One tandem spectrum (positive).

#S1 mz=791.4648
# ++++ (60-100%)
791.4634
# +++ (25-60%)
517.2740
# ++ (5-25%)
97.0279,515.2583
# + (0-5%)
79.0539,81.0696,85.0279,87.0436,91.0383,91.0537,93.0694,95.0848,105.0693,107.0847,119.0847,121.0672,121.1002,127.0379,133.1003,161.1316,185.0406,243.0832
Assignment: Low-mass fragments fit 133.1003 C10H13+, 119.0847 C9H11+, 107.0847 C8H11+, 105.0693 C8H9+, 97.0279 C5H5O2+, 95.0848 C7H11+, 93.0694 C7H9+, 91.0537 C7H7+, 91.0383 C3H7O3+, 87.0436 C4H7O2+, 85.0279 C4H5O2+, 81.0696 C6H9+, 79.0539 C6H7+. No confident formula. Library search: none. Observed at 11.4 min.

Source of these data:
Source given for the study: environmental samples
MS platform: Q Exactive
Preparation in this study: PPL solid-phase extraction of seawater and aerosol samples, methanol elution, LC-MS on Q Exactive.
This injection: time: bloom 3; material: seawater dissolved organic matter; extract: PPL solid-phase extraction, methanol elution
Study: IIN - MART2018 Sea Spray Aerosol
